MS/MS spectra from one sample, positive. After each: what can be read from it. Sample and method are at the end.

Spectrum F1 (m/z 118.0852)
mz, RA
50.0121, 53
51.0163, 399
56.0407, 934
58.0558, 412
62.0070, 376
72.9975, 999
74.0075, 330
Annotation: Best ion formula, uncertain: C5H12NO2+. A better scan would help confirm this. Some main peaks are unassigned, so the spectrum may be mixed. Observed at 1.4 min.

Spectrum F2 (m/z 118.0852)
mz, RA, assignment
50.0137, 529, 
51.0224, 999, C4H3+ (CH9NO2 lost)
53.0393, 346, C4H5+ (CH7NO2 lost)
55.9345, 516, 
58.0624, 486, 
59.0678, 328, 
62.0013, 136, 
62.9825, 45, 
65.0379, 58, C5H5+ (2 H2O + NH3 lost)
Annotation: Best ion formula, uncertain: C5H12NO2+. Estimated probability 0.67. Observed at 1.4 min.

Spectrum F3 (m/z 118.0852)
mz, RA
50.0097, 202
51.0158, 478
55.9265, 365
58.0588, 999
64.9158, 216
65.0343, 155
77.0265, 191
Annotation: Best ion formula, uncertain: C5H12NO2+. Some main peaks are unassigned, so the spectrum may be mixed. Observed at 1.4 min.

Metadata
Organism or sample type: Antarctic bacteria
Instrument: Agilent QTOF
This injection: treatment: lipopolysaccharide (LPS); medium: ISP4
Project: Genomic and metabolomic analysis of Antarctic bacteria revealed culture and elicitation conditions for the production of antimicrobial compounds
